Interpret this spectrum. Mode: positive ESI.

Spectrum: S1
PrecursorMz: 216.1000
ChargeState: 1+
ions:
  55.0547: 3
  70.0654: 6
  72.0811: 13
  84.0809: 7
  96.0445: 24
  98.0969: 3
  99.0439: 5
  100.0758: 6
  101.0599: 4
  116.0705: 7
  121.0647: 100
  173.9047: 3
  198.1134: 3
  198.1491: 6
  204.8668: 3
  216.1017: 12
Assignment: Best ion formula, uncertain: C11H15NNaO2+. Another ion of the same compound would help confirm this. RT = 47 s.
Annotated peaks: 70.0654 C4H8N+; 72.0811 C4H10N+; 84.0809 C5H10N+; 96.0445 C5H6NO+; 99.0439 C5H7O2+; 100.0758 C5H10NO+; 101.0599 C5H9O2+; 116.0705 C5H10NO2+; 121.0647 C8H9O+; 216.1017 precursor

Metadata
Organism or sample type: Homo sapiens
MS platform: Q Exactive
Preparation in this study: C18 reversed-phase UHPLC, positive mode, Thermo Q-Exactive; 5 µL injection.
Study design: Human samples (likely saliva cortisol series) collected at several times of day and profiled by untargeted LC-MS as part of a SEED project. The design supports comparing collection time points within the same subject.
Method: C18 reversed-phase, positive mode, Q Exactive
Time: 16:00
Data set: SEED - - part 1 Jan 2018
MassIVE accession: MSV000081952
